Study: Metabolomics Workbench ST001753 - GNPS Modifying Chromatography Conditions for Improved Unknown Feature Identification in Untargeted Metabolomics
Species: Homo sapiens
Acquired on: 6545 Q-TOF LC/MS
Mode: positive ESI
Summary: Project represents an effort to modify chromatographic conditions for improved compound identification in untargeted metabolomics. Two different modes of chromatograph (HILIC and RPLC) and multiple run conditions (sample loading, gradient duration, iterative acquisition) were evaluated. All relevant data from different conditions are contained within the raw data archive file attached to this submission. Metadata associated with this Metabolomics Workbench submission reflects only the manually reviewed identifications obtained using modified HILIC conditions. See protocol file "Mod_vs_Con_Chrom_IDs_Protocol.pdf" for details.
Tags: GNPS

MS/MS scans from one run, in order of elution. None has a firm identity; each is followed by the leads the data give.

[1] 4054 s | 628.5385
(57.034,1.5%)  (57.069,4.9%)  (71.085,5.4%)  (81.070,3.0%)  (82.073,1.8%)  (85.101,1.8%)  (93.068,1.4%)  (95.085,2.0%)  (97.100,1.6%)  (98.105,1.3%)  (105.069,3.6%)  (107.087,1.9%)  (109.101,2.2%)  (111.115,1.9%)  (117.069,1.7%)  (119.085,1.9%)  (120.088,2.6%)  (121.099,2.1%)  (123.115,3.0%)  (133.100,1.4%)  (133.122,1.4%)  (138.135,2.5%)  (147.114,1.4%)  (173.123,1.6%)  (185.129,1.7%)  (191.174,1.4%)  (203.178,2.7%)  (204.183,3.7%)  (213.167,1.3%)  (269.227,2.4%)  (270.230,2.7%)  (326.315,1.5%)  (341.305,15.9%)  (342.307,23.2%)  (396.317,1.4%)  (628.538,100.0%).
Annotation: Fragments with one fitting formula: 133.122 C7H17O2+, 133.100 C10H13+, 119.085 C9H11+, 117.069 C9H9+, 109.101 C8H13+, 95.085 C7H11+, 85.101 C6H13+, 81.070 C6H9+, 71.085 C5H11+, 57.069 C4H9+, 57.034 C3H5O+. Formula: undetermined. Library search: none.

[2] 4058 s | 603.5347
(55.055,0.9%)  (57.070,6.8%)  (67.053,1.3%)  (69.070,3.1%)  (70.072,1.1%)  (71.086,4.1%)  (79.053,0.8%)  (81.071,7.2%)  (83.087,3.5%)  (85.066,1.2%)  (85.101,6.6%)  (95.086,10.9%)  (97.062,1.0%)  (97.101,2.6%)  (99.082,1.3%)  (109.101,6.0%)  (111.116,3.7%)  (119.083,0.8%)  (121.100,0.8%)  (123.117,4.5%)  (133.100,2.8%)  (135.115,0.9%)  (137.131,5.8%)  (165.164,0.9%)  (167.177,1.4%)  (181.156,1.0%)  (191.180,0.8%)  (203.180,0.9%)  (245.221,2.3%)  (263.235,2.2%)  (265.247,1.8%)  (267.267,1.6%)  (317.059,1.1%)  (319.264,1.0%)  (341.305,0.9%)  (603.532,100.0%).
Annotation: Likely formula C39H72O5 ([M+H-H2O]+, ion C39H71O4+). Confidence 0.84.
Peaks: 57.070: C4H9+ | 69.070: C5H9+ | 71.086: C5H11+ | 79.053: C6H7+ | 85.066: C5H9O+ | 85.101: C6H13+ | 95.086: C7H11+ | 97.101: C7H13+ | 109.101: C8H13+ | 111.116: C8H15+ | 121.100: C9H13+ | 123.117: C9H15+ | 133.100: C10H13+ | 137.131: C10H17+ | 165.164: C12H21+ | 191.180: C14H23+ | 203.180: C15H23+ | 267.267: C18H35O+ | 319.264: C21H35O2+ | 341.305: C21H41O3+ | 603.532: precursor

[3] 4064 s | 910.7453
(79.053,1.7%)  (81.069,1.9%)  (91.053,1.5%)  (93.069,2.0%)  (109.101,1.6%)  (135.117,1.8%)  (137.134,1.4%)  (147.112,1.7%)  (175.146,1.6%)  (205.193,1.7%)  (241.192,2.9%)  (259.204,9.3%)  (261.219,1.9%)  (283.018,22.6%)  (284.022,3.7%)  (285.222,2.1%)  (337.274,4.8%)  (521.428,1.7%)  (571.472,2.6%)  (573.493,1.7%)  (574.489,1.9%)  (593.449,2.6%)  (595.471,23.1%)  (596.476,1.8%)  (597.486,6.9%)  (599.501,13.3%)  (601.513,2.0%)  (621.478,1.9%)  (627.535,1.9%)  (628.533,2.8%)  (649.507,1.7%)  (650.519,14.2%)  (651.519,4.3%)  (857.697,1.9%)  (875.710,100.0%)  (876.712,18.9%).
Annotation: Likely formula C57H96O7 ([M+NH4]+, ion C57H100NO7+). Confidence 0.87.
Peaks: 259.204: C18H27O+ | 337.274: C21H37O3+ | 595.471: C39H63O4+ | 597.486: C39H65O4+ | 599.501: C39H67O4+ | 651.519: C39H71O7+ | 875.710: C57H95O6+ (H2O + NH3 lost)

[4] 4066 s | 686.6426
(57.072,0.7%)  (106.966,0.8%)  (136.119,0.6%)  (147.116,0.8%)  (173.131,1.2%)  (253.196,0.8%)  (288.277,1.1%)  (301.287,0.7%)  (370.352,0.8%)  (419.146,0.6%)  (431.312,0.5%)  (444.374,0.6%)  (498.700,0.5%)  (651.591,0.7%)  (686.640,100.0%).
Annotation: Ion formula C43H85NNaO3+; adduct and structure open. This ion alone may not settle the call.

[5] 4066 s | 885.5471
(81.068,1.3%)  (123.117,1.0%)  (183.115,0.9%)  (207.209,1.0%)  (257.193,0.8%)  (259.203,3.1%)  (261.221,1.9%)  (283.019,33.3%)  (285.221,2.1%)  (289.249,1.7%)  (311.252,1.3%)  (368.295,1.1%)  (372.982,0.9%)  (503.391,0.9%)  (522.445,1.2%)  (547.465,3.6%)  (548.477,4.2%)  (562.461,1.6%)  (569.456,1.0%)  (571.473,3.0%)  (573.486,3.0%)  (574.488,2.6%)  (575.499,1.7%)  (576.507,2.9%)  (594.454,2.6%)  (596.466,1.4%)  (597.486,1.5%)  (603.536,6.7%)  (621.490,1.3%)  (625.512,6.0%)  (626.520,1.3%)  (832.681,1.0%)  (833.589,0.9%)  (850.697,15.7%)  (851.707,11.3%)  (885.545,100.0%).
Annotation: Likely formula C45H83O13P ([M+Na]+, ion C45H83NaO13P+). Class: Glycerophospholipids. Confidence 0.88.
Peaks: 259.203: C16H28NaO+ | 261.221: C18H29O+ | 283.019: C6H13NaO9P+ | 285.221: C20H29O+ | 289.249: C18H34NaO+ | 571.473: C37H63O4+ | 575.499: C35H68NaO4+ | 603.536: C39H71O4+ | 885.545: precursor

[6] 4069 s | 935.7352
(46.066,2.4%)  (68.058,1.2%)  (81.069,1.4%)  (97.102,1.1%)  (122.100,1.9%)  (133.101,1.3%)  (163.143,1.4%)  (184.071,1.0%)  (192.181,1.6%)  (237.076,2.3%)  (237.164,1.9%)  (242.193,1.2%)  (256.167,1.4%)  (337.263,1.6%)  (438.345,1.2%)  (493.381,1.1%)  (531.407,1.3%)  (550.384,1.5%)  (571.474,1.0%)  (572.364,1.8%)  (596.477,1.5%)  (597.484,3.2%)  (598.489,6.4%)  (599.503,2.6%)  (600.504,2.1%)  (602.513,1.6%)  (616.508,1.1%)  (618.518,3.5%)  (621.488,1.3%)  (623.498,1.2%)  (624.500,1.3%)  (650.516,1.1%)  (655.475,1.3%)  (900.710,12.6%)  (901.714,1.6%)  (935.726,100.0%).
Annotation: Fragments with one fitting formula: 133.101 C10H13+, 46.066 C2H8N+. Formula: undetermined. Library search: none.

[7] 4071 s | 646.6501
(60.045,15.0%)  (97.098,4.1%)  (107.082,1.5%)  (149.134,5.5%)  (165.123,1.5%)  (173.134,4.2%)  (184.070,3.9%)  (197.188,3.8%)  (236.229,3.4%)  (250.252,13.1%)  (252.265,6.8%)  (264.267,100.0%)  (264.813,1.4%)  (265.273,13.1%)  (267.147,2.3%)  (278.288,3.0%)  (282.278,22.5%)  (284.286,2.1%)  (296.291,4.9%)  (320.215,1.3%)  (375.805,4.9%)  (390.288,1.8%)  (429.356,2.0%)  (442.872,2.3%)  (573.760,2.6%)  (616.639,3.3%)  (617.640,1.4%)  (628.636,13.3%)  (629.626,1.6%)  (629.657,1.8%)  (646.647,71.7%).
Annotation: Ion formula C43H84NO2+; adduct and structure open. This ion alone may not settle the call.

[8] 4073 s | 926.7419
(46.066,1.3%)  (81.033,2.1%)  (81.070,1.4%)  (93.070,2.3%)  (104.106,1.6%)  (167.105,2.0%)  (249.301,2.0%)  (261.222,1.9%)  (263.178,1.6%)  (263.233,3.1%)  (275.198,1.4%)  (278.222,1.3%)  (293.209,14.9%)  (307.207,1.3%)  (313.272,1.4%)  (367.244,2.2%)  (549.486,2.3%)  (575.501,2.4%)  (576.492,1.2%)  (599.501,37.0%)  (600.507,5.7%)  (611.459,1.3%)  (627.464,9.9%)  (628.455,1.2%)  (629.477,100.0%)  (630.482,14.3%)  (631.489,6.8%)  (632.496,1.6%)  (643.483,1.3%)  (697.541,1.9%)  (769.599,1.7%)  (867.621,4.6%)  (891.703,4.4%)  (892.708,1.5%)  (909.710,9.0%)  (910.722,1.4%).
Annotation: Best ion formula, uncertain: C55H101NNaO8+. This ion alone may not settle the call. Confidence 0.90.
Peaks: 909.710: C55H98NaO8+ (NH3 lost)

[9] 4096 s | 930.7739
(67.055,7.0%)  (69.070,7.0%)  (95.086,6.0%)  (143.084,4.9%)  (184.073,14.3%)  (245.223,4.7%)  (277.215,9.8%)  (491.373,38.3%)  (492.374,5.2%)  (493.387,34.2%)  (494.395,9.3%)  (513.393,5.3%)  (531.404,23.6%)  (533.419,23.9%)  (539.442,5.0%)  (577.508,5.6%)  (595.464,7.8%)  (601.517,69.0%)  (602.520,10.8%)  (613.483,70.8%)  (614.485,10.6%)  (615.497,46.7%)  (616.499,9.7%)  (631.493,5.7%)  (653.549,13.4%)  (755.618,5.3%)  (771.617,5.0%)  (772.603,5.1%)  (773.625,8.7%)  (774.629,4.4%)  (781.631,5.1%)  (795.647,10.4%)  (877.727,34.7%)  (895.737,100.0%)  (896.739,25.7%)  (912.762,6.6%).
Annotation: Best ion formula, uncertain: C57H104NO8+.
Peaks: 67.055: C5H7+ | 69.070: C5H9+ | 95.086: C7H11+ | 143.084: C11H11+ | 184.073: C9H12O4+• | 277.215: C18H29O2+ | 491.373: C30H51O5+ | 493.387: C30H53O5+ | 513.393: C33H53O4+ | 531.404: C33H55O5+ | 533.419: C33H57O5+ | 601.517: C39H69O4+ | 613.483: C39H65O5+ | 615.497: C39H67O5+ | 631.493: C39H67O6+ | 653.549: C43H73O4+ | 755.618: C48H83O6+ | 773.625: C48H85O7+ | 877.727: C57H97O6+ (2 H2O + NH3 lost) | 895.737: C57H99O7+ (H2O + NH3 lost) | 912.762: C57H102NO7+ (H2O lost)

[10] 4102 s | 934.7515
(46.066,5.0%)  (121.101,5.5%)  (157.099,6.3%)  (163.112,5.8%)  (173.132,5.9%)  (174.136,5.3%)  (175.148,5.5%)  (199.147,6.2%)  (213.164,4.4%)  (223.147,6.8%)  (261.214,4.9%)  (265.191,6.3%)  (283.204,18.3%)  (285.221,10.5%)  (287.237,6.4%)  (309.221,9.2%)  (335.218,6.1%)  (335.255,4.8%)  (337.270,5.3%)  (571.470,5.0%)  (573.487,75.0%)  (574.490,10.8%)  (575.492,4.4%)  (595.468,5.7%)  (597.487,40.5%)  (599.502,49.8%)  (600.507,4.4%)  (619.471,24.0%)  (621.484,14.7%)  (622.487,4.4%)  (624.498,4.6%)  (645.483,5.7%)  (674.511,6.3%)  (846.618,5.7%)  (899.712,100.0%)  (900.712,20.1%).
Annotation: Mass differences fit H2O + NH3 to 899.712. Fragments with one fitting formula: 173.132 C13H17+, 163.112 C11H15O+, 121.101 C9H13+. Formula: undetermined. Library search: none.

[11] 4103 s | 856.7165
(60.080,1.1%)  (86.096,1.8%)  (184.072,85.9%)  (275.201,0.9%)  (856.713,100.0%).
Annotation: Likely formula C50H98NO7P ([M+H]+, ion C50H99NO7P+). Class: Glycerophospholipids. Confidence 0.83.
Peaks: 184.072: C5H15NO4P+ | 856.713: precursor

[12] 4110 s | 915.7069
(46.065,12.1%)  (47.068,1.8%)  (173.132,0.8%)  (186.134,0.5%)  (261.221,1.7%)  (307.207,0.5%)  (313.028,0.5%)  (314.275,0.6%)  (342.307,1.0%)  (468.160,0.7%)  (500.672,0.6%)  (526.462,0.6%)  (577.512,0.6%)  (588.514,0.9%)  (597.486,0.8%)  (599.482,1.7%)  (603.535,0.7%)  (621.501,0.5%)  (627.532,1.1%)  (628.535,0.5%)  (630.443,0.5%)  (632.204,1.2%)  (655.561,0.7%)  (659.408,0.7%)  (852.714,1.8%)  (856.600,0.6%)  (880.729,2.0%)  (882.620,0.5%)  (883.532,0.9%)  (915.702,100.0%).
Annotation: Fragments with one fitting formula: 173.132 C13H17+, 46.065 C2H8N+. Formula: undetermined. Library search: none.

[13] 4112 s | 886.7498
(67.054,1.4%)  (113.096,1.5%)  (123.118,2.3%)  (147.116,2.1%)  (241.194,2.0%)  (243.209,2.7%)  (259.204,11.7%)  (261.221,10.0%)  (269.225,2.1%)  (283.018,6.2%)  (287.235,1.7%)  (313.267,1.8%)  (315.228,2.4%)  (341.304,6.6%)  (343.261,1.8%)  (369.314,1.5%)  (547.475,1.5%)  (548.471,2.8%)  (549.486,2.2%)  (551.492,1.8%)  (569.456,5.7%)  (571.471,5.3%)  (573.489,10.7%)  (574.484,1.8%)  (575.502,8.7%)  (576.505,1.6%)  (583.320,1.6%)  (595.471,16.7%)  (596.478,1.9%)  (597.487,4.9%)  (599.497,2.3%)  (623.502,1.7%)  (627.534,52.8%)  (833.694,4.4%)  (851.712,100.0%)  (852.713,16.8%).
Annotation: Likely formula C55H96O7 ([M+NH4]+, ion C55H100NO7+). Confidence 0.89.
Peaks: 259.204: C18H27O+ | 261.221: C18H29O+ | 341.304: C21H41O3+ | 569.456: C37H61O4+ | 571.471: C37H63O4+ | 573.489: C37H65O4+ | 575.502: C37H67O4+ | 597.487: C39H65O4+ | 627.534: C41H71O4+ | 851.712: C55H95O6+ (H2O + NH3 lost)

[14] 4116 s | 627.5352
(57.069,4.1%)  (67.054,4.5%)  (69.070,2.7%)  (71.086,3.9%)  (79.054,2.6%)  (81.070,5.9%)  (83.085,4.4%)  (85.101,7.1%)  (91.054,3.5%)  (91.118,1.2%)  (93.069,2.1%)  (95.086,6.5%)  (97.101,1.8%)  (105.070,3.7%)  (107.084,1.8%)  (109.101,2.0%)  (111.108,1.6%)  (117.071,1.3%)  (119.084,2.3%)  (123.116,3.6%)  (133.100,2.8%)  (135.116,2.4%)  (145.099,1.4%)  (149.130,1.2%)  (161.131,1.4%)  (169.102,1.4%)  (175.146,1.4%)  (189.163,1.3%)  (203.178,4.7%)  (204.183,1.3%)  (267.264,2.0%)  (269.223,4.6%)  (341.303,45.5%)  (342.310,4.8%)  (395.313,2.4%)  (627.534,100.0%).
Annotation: Best ion formula, uncertain: C41H71O4+. Confidence 0.54.
Peaks: 57.069: C4H9+ | 67.054: C5H7+ | 69.070: C5H9+ | 71.086: C5H11+ | 79.054: C6H7+ | 81.070: C6H9+ | 83.085: C6H11+ | 85.101: C6H13+ | 91.054: C7H7+ | 93.069: C7H9+ | 95.086: C7H11+ | 105.070: C8H9+ | 109.101: C8H13+ | 123.116: C9H15+ | 133.100: C10H13+ | 135.116: C10H15+ | 341.303: C21H41O3+ | 395.313: C24H43O4+ | 627.534: precursor

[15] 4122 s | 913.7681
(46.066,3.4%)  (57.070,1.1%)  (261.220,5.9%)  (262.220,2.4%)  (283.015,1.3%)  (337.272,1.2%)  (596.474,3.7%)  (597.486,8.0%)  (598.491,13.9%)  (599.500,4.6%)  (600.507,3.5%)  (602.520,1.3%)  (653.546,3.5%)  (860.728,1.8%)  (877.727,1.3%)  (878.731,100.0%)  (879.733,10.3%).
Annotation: Best ion formula, uncertain: C57H102NO7+.

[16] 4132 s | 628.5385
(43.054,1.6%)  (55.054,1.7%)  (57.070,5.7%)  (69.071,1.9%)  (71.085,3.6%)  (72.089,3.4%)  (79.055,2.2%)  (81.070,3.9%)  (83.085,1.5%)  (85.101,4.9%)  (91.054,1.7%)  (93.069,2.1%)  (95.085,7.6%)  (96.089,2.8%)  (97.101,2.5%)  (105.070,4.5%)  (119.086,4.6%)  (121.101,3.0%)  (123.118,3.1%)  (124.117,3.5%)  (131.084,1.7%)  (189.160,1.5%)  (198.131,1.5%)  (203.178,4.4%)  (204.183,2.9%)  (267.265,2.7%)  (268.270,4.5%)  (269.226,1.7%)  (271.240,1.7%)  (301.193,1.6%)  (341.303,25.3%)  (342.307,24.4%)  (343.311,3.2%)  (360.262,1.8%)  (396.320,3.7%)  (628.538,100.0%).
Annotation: Fragments with one fitting formula: 131.084 C10H11+, 121.101 C9H13+, 119.086 C9H11+, 105.070 C8H9+, 97.101 C7H13+, 95.085 C7H11+, 91.054 C7H7+, 85.101 C6H13+, 83.085 C6H11+, 81.070 C6H9+, 71.085 C5H11+, 57.070 C4H9+, 55.054 C4H7+, 43.054 C3H7+. Formula: undetermined. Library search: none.
